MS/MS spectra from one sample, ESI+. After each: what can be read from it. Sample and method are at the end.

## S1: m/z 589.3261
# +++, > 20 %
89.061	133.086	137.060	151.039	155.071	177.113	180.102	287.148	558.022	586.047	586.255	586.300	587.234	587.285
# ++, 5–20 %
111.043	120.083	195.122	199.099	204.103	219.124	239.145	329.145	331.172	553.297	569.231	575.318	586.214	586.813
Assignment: Small ions: 155.071 C8H11O3+, 137.060 C8H9O2+, 133.086 C6H13O3+. Commonly read as 133.086 (polyethylene glycol unit), though other structures fit. It comes off at 2.8 min.

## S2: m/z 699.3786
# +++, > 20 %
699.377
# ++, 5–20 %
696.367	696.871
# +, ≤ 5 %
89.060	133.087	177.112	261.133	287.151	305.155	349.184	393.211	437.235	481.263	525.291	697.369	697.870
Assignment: Small ions: 133.087 C6H13O3+, 89.060 C4H9O2+. Commonly read as 133.087 (polyethylene glycol unit), 89.060 (polyethylene glycol unit), though other structures fit. It comes off at 2.8 min.

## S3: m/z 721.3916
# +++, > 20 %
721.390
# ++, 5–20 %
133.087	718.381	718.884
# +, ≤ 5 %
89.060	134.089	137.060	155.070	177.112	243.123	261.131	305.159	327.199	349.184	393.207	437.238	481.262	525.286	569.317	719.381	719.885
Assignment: Small ions: 137.060 C8H9O2+, 133.087 C6H13O3+, 89.060 C4H9O2+. Commonly read as 133.087 (polyethylene glycol unit), 89.060 (polyethylene glycol unit), though other structures fit. It comes off at 2.8 min.

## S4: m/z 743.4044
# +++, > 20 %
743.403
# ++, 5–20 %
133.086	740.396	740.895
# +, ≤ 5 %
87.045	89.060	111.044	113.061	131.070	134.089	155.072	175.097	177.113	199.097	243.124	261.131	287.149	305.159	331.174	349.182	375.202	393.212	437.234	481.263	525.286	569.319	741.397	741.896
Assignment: Small ions: 133.086 C6H13O3+, 111.044 C6H7O2+, 89.060 C4H9O2+. Commonly read as 133.086 (polyethylene glycol unit), 89.060 (polyethylene glycol unit), though other structures fit. It comes off at 2.8 min.

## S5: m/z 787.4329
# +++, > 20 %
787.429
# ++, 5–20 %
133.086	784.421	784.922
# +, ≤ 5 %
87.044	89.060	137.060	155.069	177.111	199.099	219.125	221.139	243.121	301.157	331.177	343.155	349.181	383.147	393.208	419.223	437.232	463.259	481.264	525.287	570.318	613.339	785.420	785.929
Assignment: Small ions: 137.060 C8H9O2+, 89.060 C4H9O2+, 87.044 C4H7O2+. Commonly read as 89.060 (polyethylene glycol unit), though other structures fit. It comes off at 2.9 min.

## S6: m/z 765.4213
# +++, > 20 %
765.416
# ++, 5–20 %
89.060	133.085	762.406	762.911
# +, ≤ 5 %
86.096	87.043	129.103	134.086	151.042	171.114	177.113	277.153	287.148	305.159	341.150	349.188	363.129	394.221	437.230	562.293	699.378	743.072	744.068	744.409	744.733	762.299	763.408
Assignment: Small ions: 129.103 C6H13N2O+, 89.060 C4H9O2+, 86.096 C5H12N+. Commonly read as 89.060 (polyethylene glycol unit), though other structures fit. It comes off at 2.9 min.

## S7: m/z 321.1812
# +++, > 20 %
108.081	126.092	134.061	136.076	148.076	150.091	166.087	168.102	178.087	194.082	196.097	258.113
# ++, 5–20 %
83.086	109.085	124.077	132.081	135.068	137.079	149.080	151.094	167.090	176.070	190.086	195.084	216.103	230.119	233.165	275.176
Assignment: Likely formula C17H24N2O4 ([M+H]+, ion C17H25N2O4+). A better scan would help confirm this. It comes off at 2.9 min.
Peaks: 83.086 C6H11+; 108.081 C7H10N+; 124.077 C7H10NO+; 126.092 C7H12NO+; 132.081 C9H10N+; 136.076 C8H10NO+; 148.076 C9H10NO+; 150.091 C9H12NO+; 166.087 C9H12NO2+; 168.102 C9H14NO2+; 176.070 C10H10NO2+; 178.087 C10H12NO2+; 190.086 C11H12NO2+; 194.082 C10H12NO3+; 196.097 C10H14NO3+; 216.103 C13H14NO2+; 230.119 C14H16NO2+ (C3H9NO2 lost); 233.165 C14H21N2O+ (C3H4O3 lost); 258.113 C15H16NO3+ (C2H9NO lost); 275.176 C16H23N2O2+ (CH2O2 lost)

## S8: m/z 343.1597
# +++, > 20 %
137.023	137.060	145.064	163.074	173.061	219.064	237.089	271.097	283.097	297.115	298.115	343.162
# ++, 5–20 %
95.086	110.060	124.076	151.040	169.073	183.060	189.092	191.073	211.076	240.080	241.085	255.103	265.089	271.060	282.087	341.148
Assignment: Small ions: 124.076 C7H10NO+, 110.060 C6H8NO+, 95.086 C7H11+. It comes off at 2.9 min.

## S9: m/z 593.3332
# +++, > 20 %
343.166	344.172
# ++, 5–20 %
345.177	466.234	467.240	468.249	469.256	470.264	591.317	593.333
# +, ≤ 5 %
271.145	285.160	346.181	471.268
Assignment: Likely formula C33H44N4O6 ([M+H]+, ion C33H45N4O6+). It comes off at 2.9 min.
Peaks: 343.166 C19H23N2O4+; 344.172 C19H24N2O4+•; 466.234 C26H32N3O5+; 468.249 C26H34N3O5+; 470.264 C26H36N3O5+; 593.333 C33H45N4O6+ (precursor)
Chance of each structure for C33H44N4O6 [M+H]+: CCC1=C(C)C(=O)NC1CC1=NC(=Cc2[nH]c(CC3NC(=O)C(CC)C3C)c(C)c2CCC(=O)O)C(CCC(=O)O)=C1C (in silico), p=12%; CCC=C(C)C(Cc1[nH]c(C=C2N=C(CC3NC(=O)C(C)=C3CC)C(C)=C2CCC(=O)O)c(CCC(=O)O)c1C)NC=O, p=4%; other, p=84%

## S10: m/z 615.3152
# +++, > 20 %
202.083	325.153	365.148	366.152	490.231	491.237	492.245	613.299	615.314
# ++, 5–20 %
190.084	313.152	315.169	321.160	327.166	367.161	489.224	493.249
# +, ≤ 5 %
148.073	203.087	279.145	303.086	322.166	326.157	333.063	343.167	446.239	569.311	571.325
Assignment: Tentatively Urobilinogen, CCC1=C(C)C(Cc2[nH]c(Cc3[nH]c(CC4NC(=O)C(C)=C4CC)c(C)c3CCC(=O)O)c(CCC(=O)O)c2C)NC1=O (C33H44N4O6, [M+Na]+). Likely class: Tetrapyrroles and derivatives. It comes off at 2.9 min.
Peaks: 148.073 C7H11NNaO+; 190.084 C9H13NNaO2+; 279.145 C13H19N4O3+; 315.169 C16H24N2NaO3+; 321.160 C20H21N2O2+; 322.166 C17H24NO5+; 325.153 C17H22N2NaO3+; 327.166 C14H23N4O5+; 365.148 C19H22N2NaO4+; 490.231 C26H33N3NaO5+; 615.314 C33H44N4NaO6+ (precursor)
Chance of each structure for C33H44N4O6 [M+Na]+: Urobilinogen, CCC1=C(C)C(Cc2[nH]c(Cc3[nH]c(CC4NC(=O)C(C)=C4CC)c(C)c3CCC(=O)O)c(CCC(=O)O)c2C)NC1=O, p=62%; CCC1=C(C)C(Cc2[nH]c(Cc3[nH]c(CC4NC(=O)C(CC)=C4C)c(C)c3CCC(=O)O)c(CCC(=O)O)c2C)NC1=O, p=5%; other, p=33%

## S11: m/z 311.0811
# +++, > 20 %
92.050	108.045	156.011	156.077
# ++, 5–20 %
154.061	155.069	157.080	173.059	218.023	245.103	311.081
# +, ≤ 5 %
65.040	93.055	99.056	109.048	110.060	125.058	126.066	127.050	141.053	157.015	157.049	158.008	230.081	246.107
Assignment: [M+H]+ of C12H14N4O4S, probably Sulfadimethoxine, COc1cc(NS(=O)(=O)c2ccc(N)cc2)nc(OC)n1. Likely class: Benzene and substituted derivatives. It comes off at 2.9 min.
Peaks: 92.050 C6H6N+ from *c1ccc(N)cc1; 108.045 C6H6NO+; 127.050 C5H7N2O2+; 154.061 C6H8N3O2+ from *Nc1cc(OC)nc(OC)n1; 156.011 C6H6NO2S+ from *S(=O)(=O)c1ccc(N)cc1; 156.077 C6H10N3O2+ from *Nc1cc(OC)nc(OC)n1; 218.023 C6H8N3O4S+ from *S(=O)(=O)Nc1cc(OC)nc(OC)n1; 245.103 C12H13N4O2+ (H2O2S lost); 311.081 C12H15N4O4S+ (precursor)
Chance of each structure for C12H14N4O4S [M+H]+: Sulfadimethoxine, COc1cc(NS(=O)(=O)c2ccc(N)cc2)nc(OC)n1, p=79%; sulphamoprine, COc1cc(OC)nc(NS(=O)(=O)c2ccc(N)cc2)n1, p=9%; Sulfadoxine, COc1ncnc(NS(=O)(=O)c2ccc(N)cc2)c1OC, p=5%; other, p=7%

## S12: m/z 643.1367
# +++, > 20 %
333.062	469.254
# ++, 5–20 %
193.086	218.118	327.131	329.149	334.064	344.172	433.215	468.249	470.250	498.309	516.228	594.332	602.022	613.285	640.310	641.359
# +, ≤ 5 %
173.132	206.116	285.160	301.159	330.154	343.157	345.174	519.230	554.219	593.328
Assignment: Ion formula probably C24H28N8NaO8S2+. A better scan would help confirm this. It comes off at 2.9 min.

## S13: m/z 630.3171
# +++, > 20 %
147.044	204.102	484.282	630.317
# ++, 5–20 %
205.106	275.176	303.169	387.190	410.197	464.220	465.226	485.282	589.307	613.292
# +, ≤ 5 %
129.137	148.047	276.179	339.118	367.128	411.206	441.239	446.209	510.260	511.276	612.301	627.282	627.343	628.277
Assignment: Likely formula C36H43N3O7 ([M+H]+, ion C36H44N3O7+). A better scan would help confirm this. It comes off at 3.0 min.
Peaks: 147.044 C9H7O2+; 204.102 C12H14NO2+; 275.176 C16H23N2O2+; 410.197 C24H28NO5+; 465.226 C26H31N3O5+•; 485.282 C31H37N2O3+; 510.260 C28H36N3O6+; 613.292 C36H41N2O7+ (NH3 lost); 630.317 C36H44N3O7+ (precursor)

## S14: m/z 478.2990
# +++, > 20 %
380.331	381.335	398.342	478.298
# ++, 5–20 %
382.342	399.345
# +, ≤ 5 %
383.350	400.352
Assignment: Ion formula probably C27H44NO4S+. Likely class: Steroids and steroid derivatives. It comes off at 3.1 min.
Peaks: 380.331 C27H42N+ (H2O4S lost); 398.342 C27H44NO+ (SO3 lost); 478.298 C27H44NO4S+ (precursor)

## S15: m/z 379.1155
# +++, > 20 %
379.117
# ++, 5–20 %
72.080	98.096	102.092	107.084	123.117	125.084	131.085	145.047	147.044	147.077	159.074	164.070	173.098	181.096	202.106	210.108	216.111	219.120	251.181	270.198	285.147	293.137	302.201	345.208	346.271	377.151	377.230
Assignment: Ion formula probably C20H20NaO6+. A better scan would help confirm this. It comes off at 3.1 min.

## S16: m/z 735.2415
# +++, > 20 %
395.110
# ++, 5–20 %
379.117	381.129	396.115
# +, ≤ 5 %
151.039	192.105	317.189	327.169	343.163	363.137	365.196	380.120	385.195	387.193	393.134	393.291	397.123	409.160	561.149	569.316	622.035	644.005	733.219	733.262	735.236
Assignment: Ion formula probably C40H40NaO12+. A better scan would help confirm this. It comes off at 3.1 min.
Peaks: 381.129 C29H17O+; 395.110 C20H20NaO7+; 735.236 C40H40NaO12+ (precursor)
Chance of each structure for C20H20O6 [2M+Na]+: Conidendrin, COc1cc(C2c3cc(O)c(OC)cc3CC3C(=O)OCC32)ccc1O, p=16%; other, p=84%

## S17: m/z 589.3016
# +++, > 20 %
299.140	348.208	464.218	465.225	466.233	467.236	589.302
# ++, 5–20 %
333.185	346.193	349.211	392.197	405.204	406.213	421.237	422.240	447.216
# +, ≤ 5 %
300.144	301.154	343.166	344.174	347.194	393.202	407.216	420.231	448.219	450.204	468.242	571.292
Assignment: Likely formula C33H40N4O6 ([M+H]+, ion C33H41N4O6+). It comes off at 3.1 min.
Peaks: 299.140 C17H19N2O3+; 301.154 C17H21N2O3+; 333.185 C23H25O2+; 346.193 C22H24N3O+; 348.208 C22H26N3O+; 392.197 C23H26N3O3+; 406.213 C24H28N3O3+; 447.216 C28H31O5+; 464.218 C26H30N3O5+; 465.225 C26H31N3O5+•; 466.233 C26H32N3O5+; 589.302 C33H41N4O6+ (precursor)
Chance of each structure for C33H40N4O6 [M+H]+: CC=C1C(=CC2=NC(=Cc3[nH]c(CC4NC(=O)C(CC)=C4C)c(C)c3CCC(=O)O)C(CCC(=O)O)=C2C)NC(=O)C1C (in silico), p=13%; other, p=87%

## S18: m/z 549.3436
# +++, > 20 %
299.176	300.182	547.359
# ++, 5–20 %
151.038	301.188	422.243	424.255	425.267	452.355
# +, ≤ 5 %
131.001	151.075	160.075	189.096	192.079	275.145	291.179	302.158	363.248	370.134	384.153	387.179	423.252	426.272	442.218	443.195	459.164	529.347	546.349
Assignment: Likely formula C32H44N4O4 ([M+H]+, ion C32H45N4O4+). Likely class: Tetrapyrroles and derivatives. A better scan would help confirm this. It comes off at 3.2 min.
Peaks: 299.176 C18H23N2O2+; 422.243 C25H32N3O3+

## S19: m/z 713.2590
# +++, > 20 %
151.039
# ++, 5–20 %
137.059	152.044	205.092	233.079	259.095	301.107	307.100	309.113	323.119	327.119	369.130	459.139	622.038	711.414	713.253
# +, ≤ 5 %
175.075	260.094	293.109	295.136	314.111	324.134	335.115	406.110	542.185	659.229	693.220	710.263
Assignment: Ion formula probably C40H41O12+. Another ion of the same compound would help confirm this. It comes off at 3.2 min.
Peaks: 137.059 C8H9O2+; 151.039 C8H7O3+; 175.075 C11H11O2+; 301.107 C17H17O5+; 309.113 C19H17O4+; 659.229 C40H35O9+ (3 H2O lost); 713.253 C40H41O12+ (precursor)
